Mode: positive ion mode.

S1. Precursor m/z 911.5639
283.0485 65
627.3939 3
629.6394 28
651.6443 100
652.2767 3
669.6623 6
C47H85NaO13P+; most likely C47H85O13P as [M+Na]+. No structure assigned. This scan alone may not settle the call. (p = 0.76). Eluted at 18.2 min.

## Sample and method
Sample origin: Homo sapiens
Acquired on: LTQ Orbitrap Velos
Time: 48 h
Treatment: viral protein NSP1 plasmid
Material: cells
Strain: HEK293T
Data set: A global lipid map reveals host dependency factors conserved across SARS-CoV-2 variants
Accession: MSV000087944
